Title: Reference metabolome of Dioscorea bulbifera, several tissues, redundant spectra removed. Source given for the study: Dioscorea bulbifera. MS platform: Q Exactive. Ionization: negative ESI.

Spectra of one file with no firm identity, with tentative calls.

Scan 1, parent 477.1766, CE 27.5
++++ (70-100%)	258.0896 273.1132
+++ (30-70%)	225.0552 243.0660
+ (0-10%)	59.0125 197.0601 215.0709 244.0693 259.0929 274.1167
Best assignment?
Likely formula C24H30O10 ([M-H]-, ion C24H29O10-). Estimated probability 0.89.
Assigned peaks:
- 197.0601 C13H9O2-
- 215.0709 C13H11O3-
- 225.0552 C14H9O3-
- 243.0660 C14H11O4-
- 258.0896 C15H14O4-•
- 273.1132 C16H17O4-

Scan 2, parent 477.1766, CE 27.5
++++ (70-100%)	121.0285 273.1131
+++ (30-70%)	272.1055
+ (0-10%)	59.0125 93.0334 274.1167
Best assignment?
Tentative formulas, best first: C25H25N4O6- (score 0.09, explains 100%).

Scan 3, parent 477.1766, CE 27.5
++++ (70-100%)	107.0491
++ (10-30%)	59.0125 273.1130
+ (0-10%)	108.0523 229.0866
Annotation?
Tentative formulas, best first: C25H25N4O6- (score 0.09, explains 86%).

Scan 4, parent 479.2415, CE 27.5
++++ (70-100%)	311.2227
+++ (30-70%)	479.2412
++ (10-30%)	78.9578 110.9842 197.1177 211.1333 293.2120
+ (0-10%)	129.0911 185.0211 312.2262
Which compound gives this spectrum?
Likely formula C22H41O9P ([M-H]-, ion C22H40O9P-). Estimated probability 0.73.
Assigned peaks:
- 129.0911 C7H13O2-
- 185.0211 C4H10O6P-
- 197.1177 C11H17O3-
- 211.1333 C12H19O3-
- 293.2120 C18H29O3- (C4H11O6P lost)
- 311.2227 C18H31O4- (C4H9O5P lost)
- 479.2412 precursor
Candidates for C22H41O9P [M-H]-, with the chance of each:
- CCCCCC1OC1CC1OC1CCCCCCCC(=O)OCC(O)COP(=O)(O)OC (in silico), p=0.15
- other, p=0.85

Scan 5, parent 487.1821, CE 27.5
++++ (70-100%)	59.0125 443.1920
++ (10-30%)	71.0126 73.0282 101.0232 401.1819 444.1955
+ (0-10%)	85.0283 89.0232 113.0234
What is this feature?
Precursor loses CO2 to 443.1920, C3H2O3 to 401.1819.

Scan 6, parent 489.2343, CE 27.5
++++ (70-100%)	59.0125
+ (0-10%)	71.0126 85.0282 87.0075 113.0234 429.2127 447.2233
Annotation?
Tentative formulas, best first: C24H33N4O7- (score 0.10, explains 95%).

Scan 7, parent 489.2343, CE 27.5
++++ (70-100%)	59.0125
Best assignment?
Tentative formulas, best first: C24H33N4O7- (score 0.12, explains 95%).

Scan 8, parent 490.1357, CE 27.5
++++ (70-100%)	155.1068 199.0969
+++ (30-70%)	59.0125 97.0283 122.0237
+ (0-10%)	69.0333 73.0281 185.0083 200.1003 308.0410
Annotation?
No annotation.

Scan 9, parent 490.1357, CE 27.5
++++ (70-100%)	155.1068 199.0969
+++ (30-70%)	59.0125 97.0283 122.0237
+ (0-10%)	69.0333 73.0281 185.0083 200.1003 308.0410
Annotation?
Unassigned.

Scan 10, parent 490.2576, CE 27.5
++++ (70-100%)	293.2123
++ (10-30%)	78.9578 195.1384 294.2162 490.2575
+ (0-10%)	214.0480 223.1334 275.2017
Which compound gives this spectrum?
A weak lead: LPE 18:3;O, C23H42NO8P, [M-H]-. Estimated probability 0.89.
Assigned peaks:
- 195.1384 C12H19O2-
- 214.0480 C5H13NO6P-
- 223.1334 C13H19O3-
- 275.2017 C18H27O2-
- 293.2123 C18H29O3- (C5H12NO5P lost)
- 490.2575 precursor

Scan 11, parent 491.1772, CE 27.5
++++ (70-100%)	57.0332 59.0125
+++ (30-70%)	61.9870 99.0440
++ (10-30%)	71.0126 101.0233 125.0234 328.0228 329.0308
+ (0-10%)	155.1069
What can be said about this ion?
Tentative formulas, best first: C22H27N4O9- (score 0.13, explains 90%).

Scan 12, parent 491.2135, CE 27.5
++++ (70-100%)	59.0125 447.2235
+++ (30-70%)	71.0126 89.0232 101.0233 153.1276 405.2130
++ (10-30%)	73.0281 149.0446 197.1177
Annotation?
Precursor loses CO2 to 447.2235, C3H2O3 to 405.2130. Tentative formulas, best first: C23H31N4O8- (score 0.09, explains 93%).

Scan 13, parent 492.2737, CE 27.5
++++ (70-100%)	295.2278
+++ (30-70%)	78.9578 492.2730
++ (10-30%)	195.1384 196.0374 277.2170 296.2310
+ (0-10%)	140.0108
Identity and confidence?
A weak lead: LPE 18:2;O, C23H44NO8P, [M-H]-. Estimated probability 0.90.
Assigned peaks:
- 140.0108 C2H7NO4P-
- 195.1384 C12H19O2-
- 196.0374 C5H11NO5P-
- 277.2170 C18H29O2-
- 295.2278 C18H31O3- (C5H12NO5P lost)
- 492.2730 precursor

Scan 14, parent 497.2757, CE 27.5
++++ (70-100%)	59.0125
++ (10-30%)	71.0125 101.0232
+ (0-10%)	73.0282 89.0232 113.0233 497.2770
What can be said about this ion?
Tentative formulas, best first: C27H37N4O5- (score 0.11, explains 86%).

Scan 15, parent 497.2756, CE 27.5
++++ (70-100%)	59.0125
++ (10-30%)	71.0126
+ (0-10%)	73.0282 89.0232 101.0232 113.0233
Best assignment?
Tentative formulas, best first: C27H37N4O5- (score 0.10, explains 94%).

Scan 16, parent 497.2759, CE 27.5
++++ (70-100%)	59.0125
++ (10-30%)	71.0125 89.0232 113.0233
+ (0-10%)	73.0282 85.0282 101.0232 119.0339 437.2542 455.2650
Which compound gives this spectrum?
Tentative formulas, best first: C27H37N4O5- (score 0.13, explains 95%).

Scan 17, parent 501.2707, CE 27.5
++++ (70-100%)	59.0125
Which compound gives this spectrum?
Tentative formulas, best first: C26H37N4O6- (score 0.10, explains 92%).

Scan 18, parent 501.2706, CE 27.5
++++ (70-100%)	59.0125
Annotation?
Tentative formulas, best first: C26H37N4O6- (score 0.11, explains 94%).

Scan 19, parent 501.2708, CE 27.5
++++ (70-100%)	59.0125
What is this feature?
Tentative formulas, best first: C26H37N4O6- (score 0.14, explains 94%).

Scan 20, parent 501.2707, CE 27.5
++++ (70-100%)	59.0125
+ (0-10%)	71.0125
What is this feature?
Tentative formulas, best first: C26H37N4O6- (score 0.13, explains 95%).

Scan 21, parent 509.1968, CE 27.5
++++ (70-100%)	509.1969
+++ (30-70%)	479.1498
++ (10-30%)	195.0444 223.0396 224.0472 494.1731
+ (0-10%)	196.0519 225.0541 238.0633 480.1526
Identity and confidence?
Likely formula C32H30O6 ([M-H]-, ion C32H29O6-). Estimated probability 0.82.
Assigned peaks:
- 195.0444 C13H7O2-
- 196.0519 C13H8O2-•
- 224.0472 C14H8O3-•
- 238.0633 C15H10O3-•
- 479.1498 C30H23O6- (C2H6 lost)
- 494.1731 C31H26O6-•
- 509.1969 precursor
Candidates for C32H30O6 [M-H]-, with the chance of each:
- COc1cc(C=Cc2ccc3c(c2)C(c2cc(OC)cc(OC)c2)C(c2ccc(O)cc2)O3)cc(OC)c1, p=0.10
- other, p=0.90

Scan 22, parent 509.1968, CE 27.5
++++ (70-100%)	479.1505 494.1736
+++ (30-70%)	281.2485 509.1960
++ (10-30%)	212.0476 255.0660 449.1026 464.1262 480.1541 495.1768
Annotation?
Best ion formula, uncertain: C32H29O6-. Estimated probability 0.67.
Assigned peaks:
- 212.0476 C13H8O3-•
- 255.0660 C15H11O4-
- 479.1505 C30H23O6- (C2H6 lost)
- 494.1736 C31H26O6-•
- 509.1960 precursor

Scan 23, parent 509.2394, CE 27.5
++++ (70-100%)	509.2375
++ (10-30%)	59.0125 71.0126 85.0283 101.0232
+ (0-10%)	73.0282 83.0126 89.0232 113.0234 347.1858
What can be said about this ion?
Precursor loses C6H10O5 to 347.1858. Tentative formulas, best first: C27H33N4O6- (score 0.09, explains 97%).

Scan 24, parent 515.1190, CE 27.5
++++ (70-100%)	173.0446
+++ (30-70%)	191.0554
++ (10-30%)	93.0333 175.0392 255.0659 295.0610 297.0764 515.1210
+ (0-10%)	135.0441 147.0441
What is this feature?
[M-H]- of C25H24O12; a weak lead is 3,4-di-O-caffeoylquinic acid, O=C(C=Cc1ccc(O)c(O)c1)OC1CC(O)(C(=O)O)CC(O)C1OC(=O)C=Cc1ccc(O)c(O)c1 or something close to it. Estimated probability 0.56.
Assigned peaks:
- 135.0441 C8H7O2-
- 147.0441 C9H7O2-
- 173.0446 C7H9O5-
- 175.0392 C10H7O3-
- 191.0554 C7H11O6-
- 255.0659 C15H11O4-
- 295.0610 C17H11O5-
- 297.0764 C17H13O5-
- 515.1210 precursor
Candidates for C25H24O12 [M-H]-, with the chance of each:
- Isochlorogenic acid A, O=C(C=Cc1ccc(O)c(O)c1)OC1CC(O)(C(=O)O)CC(OC(=O)C=Cc2ccc(O)c(O)c2)C1O, p=0.18
- 3,4-di-O-caffeoylquinic acid, O=C(C=Cc1ccc(O)c(O)c1)OC1CC(O)(C(=O)O)CC(O)C1OC(=O)C=Cc1ccc(O)c(O)c1, p=0.13
- O=C(C=Cc1ccc(O)c(O)c1)OC1CC(O)(C(=O)O)CC(O)C1OC(=O)C=Cc1cc(O)cc(O)c1, p=0.11
- O=C(C=Cc1ccc(O)c(O)c1)OC1C(O)CCC(OC(=O)C=Cc2ccc(O)c(O)c2)(C(=O)O)C1O, p=0.08
- O=C(C=Cc1cc(O)cc(O)c1)OC1CC(O)(C(=O)O)CC(O)C1OC(=O)C=Cc1cc(O)cc(O)c1, p=0.07
- other, p=0.43

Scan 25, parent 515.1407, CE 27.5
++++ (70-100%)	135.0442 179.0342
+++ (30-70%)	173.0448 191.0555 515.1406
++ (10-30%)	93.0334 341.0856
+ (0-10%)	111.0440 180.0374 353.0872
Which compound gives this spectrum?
Best ion formula, uncertain: C22H27O14-. This spectrum alone may not be enough to confirm it. Estimated probability 0.71.
Assigned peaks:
- 135.0442 C8H7O2-
- 173.0448 C7H9O5-
- 179.0342 C9H7O4-
- 191.0555 C7H11O6-
- 353.0872 C16H17O9- (C6H10O5 lost)
- 515.1406 precursor

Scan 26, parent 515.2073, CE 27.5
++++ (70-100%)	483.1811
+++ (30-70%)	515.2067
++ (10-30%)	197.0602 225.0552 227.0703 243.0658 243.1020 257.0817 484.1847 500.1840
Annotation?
Precursor loses CH4O to 483.1811.

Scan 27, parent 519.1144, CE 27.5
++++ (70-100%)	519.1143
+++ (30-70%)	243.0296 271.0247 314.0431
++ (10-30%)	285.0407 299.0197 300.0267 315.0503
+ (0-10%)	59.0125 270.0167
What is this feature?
[M-H]- of C24H24O13; a weak lead is isorhamnetin 3-(6''-acetylgalactoside), COc1cc(-c2oc3cc(O)cc(O)c3c(=O)c2OC2OC(COC(C)=O)C(O)C(O)C2O)ccc1O or something close to it. Likely class: Flavonoids. Estimated probability 0.52.
Assigned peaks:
- 243.0296 C13H7O5-
- 285.0407 C15H9O6-
- 300.0267 C15H8O7-•
- 314.0431 C16H10O7-•
- 315.0503 C16H11O7-
- 519.1143 precursor
Candidates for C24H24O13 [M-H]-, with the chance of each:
- isorhamnetin 3-(6''-acetylgalactoside), COc1cc(-c2oc3cc(O)cc(O)c3c(=O)c2OC2OC(COC(C)=O)C(O)C(O)C2O)ccc1O, p=0.19
- other, p=0.81

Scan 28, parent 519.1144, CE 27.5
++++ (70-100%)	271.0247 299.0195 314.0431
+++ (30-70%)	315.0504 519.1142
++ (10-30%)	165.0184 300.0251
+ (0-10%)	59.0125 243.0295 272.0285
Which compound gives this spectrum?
[M-H]- of C24H24O13; a weak lead is isorhamnetin 3-(6''-acetylgalactoside), COc1cc(-c2oc3cc(O)cc(O)c3c(=O)c2OC2OC(COC(C)=O)C(O)C(O)C2O)ccc1O or something close to it. Likely class: Flavonoids. Estimated probability 0.52.
Assigned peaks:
- 165.0184 C8H5O4-
- 243.0295 C13H7O5-
- 314.0431 C16H10O7-•
- 315.0504 C16H11O7-
- 519.1142 precursor
Candidates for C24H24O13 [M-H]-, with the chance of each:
- isorhamnetin 3-(6''-acetylgalactoside), COc1cc(-c2oc3cc(O)cc(O)c3c(=O)c2OC2OC(COC(C)=O)C(O)C(O)C2O)ccc1O, p=0.20
- other, p=0.80

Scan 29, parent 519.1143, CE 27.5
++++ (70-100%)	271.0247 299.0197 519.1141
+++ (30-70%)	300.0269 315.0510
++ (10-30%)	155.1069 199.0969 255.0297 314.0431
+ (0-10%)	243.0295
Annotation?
[M-H]- of C24H24O13; a weak lead is isorhamnetin 3-(6''-acetylgalactoside), COc1cc(-c2oc3cc(O)cc(O)c3c(=O)c2OC2OC(COC(C)=O)C(O)C(O)C2O)ccc1O or something close to it. Likely class: Flavonoids. Estimated probability 0.52.
Assigned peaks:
- 155.1069 C9H15O2-
- 199.0969 C10H15O4-
- 243.0295 C13H7O5-
- 300.0269 C15H8O7-•
- 314.0431 C16H10O7-•
- 315.0510 C16H11O7-
- 519.1141 precursor
Candidates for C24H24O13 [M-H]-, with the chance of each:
- isorhamnetin 3-(6''-acetylgalactoside), COc1cc(-c2oc3cc(O)cc(O)c3c(=O)c2OC2OC(COC(C)=O)C(O)C(O)C2O)ccc1O, p=0.19
- other, p=0.81

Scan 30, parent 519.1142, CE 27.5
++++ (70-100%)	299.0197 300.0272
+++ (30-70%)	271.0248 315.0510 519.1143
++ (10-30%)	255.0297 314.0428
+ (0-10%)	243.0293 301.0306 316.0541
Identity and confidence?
[M-H]- of C24H24O13; a weak lead is COc1cc(-c2oc3cc(O)cc(O)c3c(=O)c2OC2OC(CO)C(O)C(OC(C)=O)C2O)ccc1O or something close to it. Likely class: Flavonoids. Estimated probability 0.52.
Assigned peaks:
- 243.0293 C13H7O5-
- 300.0272 C15H8O7-•
- 314.0428 C16H10O7-•
- 315.0510 C16H11O7-
- 519.1143 precursor

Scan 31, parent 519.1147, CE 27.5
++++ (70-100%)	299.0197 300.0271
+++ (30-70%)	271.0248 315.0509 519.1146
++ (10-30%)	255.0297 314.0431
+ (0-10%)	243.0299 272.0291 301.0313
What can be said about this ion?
[M-H]- of C24H24O13; a weak lead is COc1cc(-c2oc3cc(O)cc(O)c3c(=O)c2OC2OC(CO)C(O)C(OC(C)=O)C2O)ccc1O or something close to it. Likely class: Flavonoids. Estimated probability 0.52.
Assigned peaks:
- 243.0299 C13H7O5-
- 300.0271 C15H8O7-•
- 314.0431 C16H10O7-•
- 315.0509 C16H11O7-
- 519.1146 precursor

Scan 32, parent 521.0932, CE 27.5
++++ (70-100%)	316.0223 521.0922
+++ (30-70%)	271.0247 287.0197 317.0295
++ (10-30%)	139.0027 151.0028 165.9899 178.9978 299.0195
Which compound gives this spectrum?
[M-H]- of C23H22O14; a weak lead is Myricetin 3-(6-acetylgalactoside), CC(=O)OCC1OC(Oc2c(-c3cc(O)c(O)c(O)c3)oc3cc(O)cc(O)c3c2=O)C(O)C(O)C1O or something close to it. Likely class: Flavonoids. Estimated probability 0.51.
Assigned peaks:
- 316.0223 C15H8O8-•
- 317.0295 C15H9O8-
- 521.0922 precursor

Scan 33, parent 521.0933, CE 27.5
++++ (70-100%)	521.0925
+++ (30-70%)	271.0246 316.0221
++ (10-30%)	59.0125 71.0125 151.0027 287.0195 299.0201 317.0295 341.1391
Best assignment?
[M-H]- of C23H22O14; a weak lead is Myricetin 3-(6-acetylgalactoside), CC(=O)OCC1OC(Oc2c(-c3cc(O)c(O)c(O)c3)oc3cc(O)cc(O)c3c2=O)C(O)C(O)C1O or something close to it. Likely class: Flavonoids. Estimated probability 0.51.
Assigned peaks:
- 316.0221 C15H8O8-•
- 317.0295 C15H9O8-
- 521.0925 precursor

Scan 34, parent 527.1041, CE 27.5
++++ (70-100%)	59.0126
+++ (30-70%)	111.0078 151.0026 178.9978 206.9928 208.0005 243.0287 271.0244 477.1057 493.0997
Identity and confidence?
Ion formula C22H23O15-; adduct and structure open. Estimated probability 0.94.
Assigned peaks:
- 111.0078 C5H3O3-
